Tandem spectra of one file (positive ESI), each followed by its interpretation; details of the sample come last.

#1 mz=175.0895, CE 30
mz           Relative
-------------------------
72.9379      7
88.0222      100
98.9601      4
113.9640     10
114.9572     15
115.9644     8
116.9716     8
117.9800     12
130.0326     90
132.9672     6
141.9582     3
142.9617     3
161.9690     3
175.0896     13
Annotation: Likely formula C7H14N2OS ([M+H]+, ion C7H15N2OS+). Confidence 0.87. RT = 14.3 min.
Structure candidates for C7H14N2OS [M+H]+, most likely first: 36% N,N-dimethylmorpholine-4-carbothioamide, CN(C)C(=S)N1CCOCC1 | 64% other
Peak formulas, by exact mass: 175.0896 = C7H15N2OS+ (precursor) | 130.0326 = C5H8NOS+ | 88.0222 = C3H6NS+

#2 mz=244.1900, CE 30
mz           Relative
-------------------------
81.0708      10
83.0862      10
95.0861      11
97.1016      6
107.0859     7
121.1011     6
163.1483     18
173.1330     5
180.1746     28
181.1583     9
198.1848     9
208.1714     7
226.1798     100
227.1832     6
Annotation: Likely formula C13H25NO3 ([M+H]+, ion C13H26NO3+). RT = 14.3 min

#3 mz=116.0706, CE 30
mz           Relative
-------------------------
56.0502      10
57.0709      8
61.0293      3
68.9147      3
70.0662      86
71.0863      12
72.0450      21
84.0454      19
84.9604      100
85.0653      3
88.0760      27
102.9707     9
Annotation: Likely formula C5H9NO2 ([M+H]+, ion C5H10NO2+). Confidence 0.85. RT = 14.3 min.
Peak formulas, by exact mass: 88.0760 = C4H10NO+ | 84.0454 = C4H6NO+ | 72.0450 = C3H6NO+ | 70.0662 = C4H8N+ | 57.0709 = C4H9+ | 56.0502 = C3H6N+

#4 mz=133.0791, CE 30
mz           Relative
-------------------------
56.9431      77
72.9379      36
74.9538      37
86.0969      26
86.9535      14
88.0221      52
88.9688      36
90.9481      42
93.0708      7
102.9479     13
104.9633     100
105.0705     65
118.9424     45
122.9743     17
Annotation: Ion formula probably C5H13N2S+. Much of the strong signal is not assigned to this ion. The spectrum may be mixed. RT = 14.3 min

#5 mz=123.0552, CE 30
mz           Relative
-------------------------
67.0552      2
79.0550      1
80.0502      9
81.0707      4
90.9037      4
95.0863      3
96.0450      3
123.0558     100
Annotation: Likely Nicotinamide, NC(=O)c1cccnc1 (C6H6N2O, [M+H]+). Likely class: Pyridines and derivatives. Confidence 0.88. RT = 14.3 min.
Structure candidates for C6H6N2O [M+H]+, most likely first: 88% Nicotinamide, NC(=O)c1cccnc1 | 6% Isonicotinamide, NC(=O)c1ccncc1 | 6% other
Peak formulas, by exact mass: 123.0558 = C6H7N2O+ (precursor) | 96.0450 = C5H6NO+ | 80.0502 = C5H6N+ | 67.0552 = C5H7+

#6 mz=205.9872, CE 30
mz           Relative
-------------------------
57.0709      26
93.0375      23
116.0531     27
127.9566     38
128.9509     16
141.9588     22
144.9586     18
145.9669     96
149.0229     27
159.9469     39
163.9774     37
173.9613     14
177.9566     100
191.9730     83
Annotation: Likely inorganic or metal-containing ion. Confidence 0.80. RT = 14.3 min

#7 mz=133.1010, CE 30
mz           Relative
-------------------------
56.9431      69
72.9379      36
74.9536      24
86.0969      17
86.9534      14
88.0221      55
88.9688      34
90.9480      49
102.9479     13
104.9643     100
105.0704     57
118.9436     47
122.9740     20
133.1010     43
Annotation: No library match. No formula scored well. Neutral losses: C2H4 to 105.0704. Low-mass fragments fit 105.0704 C8H9+. RT = 14.3 min

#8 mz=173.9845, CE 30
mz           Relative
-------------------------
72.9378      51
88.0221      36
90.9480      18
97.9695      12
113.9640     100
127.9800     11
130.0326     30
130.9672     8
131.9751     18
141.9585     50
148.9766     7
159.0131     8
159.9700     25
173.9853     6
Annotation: Likely inorganic or metal-containing ion. Confidence 0.80. RT = 14.3 min

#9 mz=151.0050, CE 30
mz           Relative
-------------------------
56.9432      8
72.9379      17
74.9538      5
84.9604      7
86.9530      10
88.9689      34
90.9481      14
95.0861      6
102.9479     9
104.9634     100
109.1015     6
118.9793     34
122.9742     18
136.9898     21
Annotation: Likely inorganic or metal-containing ion. Confidence 0.80. RT = 14.3 min

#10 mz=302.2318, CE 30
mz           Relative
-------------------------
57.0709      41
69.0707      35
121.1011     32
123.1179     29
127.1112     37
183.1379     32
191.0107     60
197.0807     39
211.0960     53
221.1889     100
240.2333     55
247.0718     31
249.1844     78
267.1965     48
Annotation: Ion formula C16H32NO4+; adduct and structure open. This scan alone may not settle the call. Confidence 0.98. RT = 14.4 min.
Peak formulas, by exact mass: 267.1965 = C16H27O3+ | 240.2333 = C15H30NO+ | 183.1379 = C11H19O2+ | 123.1179 = C9H15+ | 121.1011 = C9H13+ | 69.0707 = C5H9+ | 57.0709 = C4H9+

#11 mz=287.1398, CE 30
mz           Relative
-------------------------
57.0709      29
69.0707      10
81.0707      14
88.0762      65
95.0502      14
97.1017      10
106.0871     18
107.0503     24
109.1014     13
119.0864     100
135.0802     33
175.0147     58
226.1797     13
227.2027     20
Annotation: Likely formula C14H23O4P ([M+H]+, ion C14H24O4P+). This scan alone may not settle the call. Confidence 0.92. RT = 14.4 min.
Structure candidates for C14H23O4P [M+H]+, most likely first: 30% (2,4-ditert-butylphenyl) dihydrogen phosphate, CC(C)(C)c1ccc(OP(=O)(O)O)c(C(C)(C)C)c1 | 18% (3,5-ditert-butylphenyl) dihydrogen phosphate, CC(C)(C)c1cc(OP(=O)(O)O)cc(C(C)(C)C)c1 | 52% other
Peak formulas, by exact mass: 135.0802 = C9H11O+ | 119.0864 = C9H11+ | 109.1014 = C8H13+ | 107.0503 = C7H7O+ | 97.1017 = C7H13+ | 95.0502 = C6H7O+ | 81.0707 = C6H9+ | 69.0707 = C5H9+ | 57.0709 = C4H9+

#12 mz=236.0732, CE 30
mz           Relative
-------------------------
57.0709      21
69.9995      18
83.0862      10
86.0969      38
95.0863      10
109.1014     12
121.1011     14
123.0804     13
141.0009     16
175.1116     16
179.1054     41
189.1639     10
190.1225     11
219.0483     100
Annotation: Tentatively Diphenylsulfone, O=S(=O)(c1ccccc1)c1ccccc1 (C12H10O2S, [M+NH4]+). Confidence 0.52. RT = 14.4 min.
Structure candidates for C12H10O2S [M+NH4]+, most likely first: 52% Diphenylsulfone, O=S(=O)(c1ccccc1)c1ccccc1 | 48% other
Peak formulas, by exact mass: 219.0483 = C12H11O2S+ | 141.0009 = C6H5O2S+ | 123.0804 = C8H11O+ | 121.1011 = C9H13+ | 95.0863 = C7H11+ | 83.0862 = C6H11+ | 57.0709 = C4H9+

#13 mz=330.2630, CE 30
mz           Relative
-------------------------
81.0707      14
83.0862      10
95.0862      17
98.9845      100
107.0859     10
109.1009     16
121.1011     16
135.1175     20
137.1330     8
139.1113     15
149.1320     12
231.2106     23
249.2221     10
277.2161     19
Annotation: Likely formula C18H32O4 ([M+NH4]+, ion C18H36NO4+). RT = 14.4 min

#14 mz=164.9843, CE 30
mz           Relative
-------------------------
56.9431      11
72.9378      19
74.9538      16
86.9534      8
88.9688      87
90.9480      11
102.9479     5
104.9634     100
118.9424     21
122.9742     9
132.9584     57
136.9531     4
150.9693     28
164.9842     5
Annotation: Likely inorganic or metal-containing ion. Confidence 0.80. RT = 14.4 min

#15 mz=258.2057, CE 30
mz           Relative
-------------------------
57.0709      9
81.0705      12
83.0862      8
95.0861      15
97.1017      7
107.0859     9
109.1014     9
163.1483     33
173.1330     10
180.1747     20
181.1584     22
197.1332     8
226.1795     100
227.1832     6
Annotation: Likely formula C14H27NO3 ([M+H]+, ion C14H28NO3+). Likely class: Fatty Acyls. Confidence 0.97. RT = 14.4 min.
Structure candidates for C14H27NO3 [M+H]+, most likely first: 9% COC(=O)CCCCCCCCCCCC(N)=O (in silico) | 3% 14-amino-14-oxotetradecanoic acid, NC(=O)CCCCCCCCCCCCC(=O)O (in silico) | 88% other
Peak formulas, by exact mass: 181.1584 = C12H21O+ | 180.1747 = C12H22N+ | 173.1330 = C13H17+ | 163.1483 = C12H19+ | 109.1014 = C8H13+ | 107.0859 = C8H11+ | 97.1017 = C7H13+ | 95.0861 = C7H11+ | 83.0862 = C6H11+ | 81.0705 = C6H9+ | 57.0709 = C4H9+

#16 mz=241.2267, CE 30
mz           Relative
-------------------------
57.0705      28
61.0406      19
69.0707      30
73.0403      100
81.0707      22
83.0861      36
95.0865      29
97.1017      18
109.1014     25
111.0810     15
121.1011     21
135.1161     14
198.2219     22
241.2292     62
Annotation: Ion formula probably C14H29N2O+. Confidence 0.76. RT = 14.4 min.
Peak formulas, by exact mass: 241.2292 = C14H29N2O+ (precursor) | 198.2219 = C13H28N+ | 121.1011 = C9H13+ | 111.0810 = C7H11O+ | 109.1014 = C8H13+ | 97.1017 = C7H13+ | 95.0865 = C7H11+ | 83.0861 = C6H11+ | 81.0707 = C6H9+ | 73.0403 = C2H5N2O+ | 69.0707 = C5H9+ | 57.0705 = C4H9+

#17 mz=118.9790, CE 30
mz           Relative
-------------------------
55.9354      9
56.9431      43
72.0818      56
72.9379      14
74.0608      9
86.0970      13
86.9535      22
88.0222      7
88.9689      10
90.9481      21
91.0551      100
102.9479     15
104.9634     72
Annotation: Likely inorganic or metal-containing ion. This scan alone may not settle the call. Confidence 0.78. RT = 14.4 min

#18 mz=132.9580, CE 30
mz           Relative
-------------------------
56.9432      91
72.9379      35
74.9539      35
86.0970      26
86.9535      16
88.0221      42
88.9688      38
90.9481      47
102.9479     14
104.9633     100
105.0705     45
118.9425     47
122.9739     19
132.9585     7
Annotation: Likely inorganic or metal-containing ion. Confidence 0.80. RT = 14.4 min

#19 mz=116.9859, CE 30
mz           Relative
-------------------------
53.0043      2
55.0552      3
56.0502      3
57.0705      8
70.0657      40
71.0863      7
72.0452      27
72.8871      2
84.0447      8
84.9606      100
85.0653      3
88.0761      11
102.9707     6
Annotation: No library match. No formula scored well. Neutral losses: CH4O to 84.9606. RT = 14.4 min

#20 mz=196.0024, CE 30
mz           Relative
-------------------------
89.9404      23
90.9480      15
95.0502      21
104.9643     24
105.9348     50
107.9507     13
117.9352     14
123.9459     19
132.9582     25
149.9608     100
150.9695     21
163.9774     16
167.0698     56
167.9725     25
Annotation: Likely inorganic or metal-containing ion. Confidence 0.80. RT = 14.5 min

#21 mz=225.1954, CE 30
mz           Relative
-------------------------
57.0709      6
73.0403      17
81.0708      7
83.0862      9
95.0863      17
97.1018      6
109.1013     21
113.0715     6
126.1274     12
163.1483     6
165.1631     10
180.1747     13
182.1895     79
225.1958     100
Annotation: Ion formula probably C13H25N2O+. The call may need more than this one scan. Confidence 0.75. RT = 14.5 min.
Peak formulas, by exact mass: 225.1958 = C13H25N2O+ (precursor) | 180.1747 = C12H22N+ | 163.1483 = C12H19+ | 126.1274 = C8H16N+ | 113.0715 = C5H9N2O+ | 109.1013 = C8H13+ | 97.1018 = C7H13+ | 95.0863 = C7H11+ | 83.0862 = C6H11+ | 81.0708 = C6H9+ | 73.0403 = C2H5N2O+ | 57.0709 = C4H9+

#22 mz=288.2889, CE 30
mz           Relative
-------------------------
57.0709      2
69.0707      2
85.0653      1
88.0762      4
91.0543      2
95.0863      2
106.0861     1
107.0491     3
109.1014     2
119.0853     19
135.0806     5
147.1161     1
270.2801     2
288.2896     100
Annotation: Ion formula C17H38NO2+; adduct and structure open. RT = 14.5 min

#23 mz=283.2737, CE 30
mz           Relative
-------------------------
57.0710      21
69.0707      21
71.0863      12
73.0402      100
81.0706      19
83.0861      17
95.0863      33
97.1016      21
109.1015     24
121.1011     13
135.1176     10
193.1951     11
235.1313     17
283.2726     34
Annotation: Likely formula C17H34N2O ([M+H]+, ion C17H35N2O+). Confidence 0.79. RT = 14.5 min.
Structure candidates for C17H34N2O [M+H]+, most likely first: 46% [(Z)-hexadec-7-enyl]urea, CCCCCCCCC=CCCCCCCNC(N)=O | 54% other
Peak formulas, by exact mass: 283.2726 = C17H35N2O+ (precursor) | 193.1951 = C14H25+ | 135.1176 = C10H15+ | 121.1011 = C9H13+ | 109.1015 = C8H13+ | 97.1016 = C7H13+ | 95.0863 = C7H11+ | 83.0861 = C6H11+ | 81.0706 = C6H9+ | 73.0402 = C2H5N2O+ | 71.0863 = C5H11+ | 69.0707 = C5H9+ | 57.0710 = C4H9+

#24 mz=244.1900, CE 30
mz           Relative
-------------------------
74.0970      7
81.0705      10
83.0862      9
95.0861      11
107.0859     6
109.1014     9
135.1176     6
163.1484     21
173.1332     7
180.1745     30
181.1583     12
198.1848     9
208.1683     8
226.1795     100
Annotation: Likely formula C13H25NO3 ([M+H]+, ion C13H26NO3+). RT = 14.5 min

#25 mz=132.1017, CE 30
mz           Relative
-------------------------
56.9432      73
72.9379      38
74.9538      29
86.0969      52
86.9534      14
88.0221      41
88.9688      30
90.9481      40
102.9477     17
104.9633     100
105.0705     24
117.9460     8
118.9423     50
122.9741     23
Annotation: Ion formula C6H14NO2+; adduct and structure open. Much of the strong signal is not assigned to this ion. RT = 14.5 min

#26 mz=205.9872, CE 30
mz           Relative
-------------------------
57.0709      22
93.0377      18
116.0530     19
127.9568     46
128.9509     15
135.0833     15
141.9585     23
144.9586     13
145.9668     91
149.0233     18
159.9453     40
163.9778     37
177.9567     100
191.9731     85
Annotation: Likely inorganic or metal-containing ion. Confidence 0.80. RT = 14.5 min

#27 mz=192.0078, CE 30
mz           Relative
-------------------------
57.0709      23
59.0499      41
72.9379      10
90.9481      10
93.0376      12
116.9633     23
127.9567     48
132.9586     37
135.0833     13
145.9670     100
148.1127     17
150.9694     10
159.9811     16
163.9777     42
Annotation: Likely inorganic or metal-containing ion. Confidence 0.80. RT = 14.5 min

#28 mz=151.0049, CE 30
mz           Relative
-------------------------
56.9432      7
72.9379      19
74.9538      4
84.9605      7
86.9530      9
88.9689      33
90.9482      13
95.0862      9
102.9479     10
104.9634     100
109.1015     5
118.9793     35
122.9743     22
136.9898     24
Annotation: Likely inorganic or metal-containing ion. Confidence 0.80. RT = 14.5 min

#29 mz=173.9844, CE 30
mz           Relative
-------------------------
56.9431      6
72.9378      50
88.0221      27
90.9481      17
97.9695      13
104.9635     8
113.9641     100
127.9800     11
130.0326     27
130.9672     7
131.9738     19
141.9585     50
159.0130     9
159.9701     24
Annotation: Likely inorganic or metal-containing ion. Confidence 0.80. RT = 14.5 min

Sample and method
Organism or sample type: Homo sapiens
MS platform: Agilent 6545 QTOF
Extract: 80% methanol
Genotype: KDM2B knockdown (shKDM2B)
Strain: MDA-MB-231
Material: breast cancer cells
This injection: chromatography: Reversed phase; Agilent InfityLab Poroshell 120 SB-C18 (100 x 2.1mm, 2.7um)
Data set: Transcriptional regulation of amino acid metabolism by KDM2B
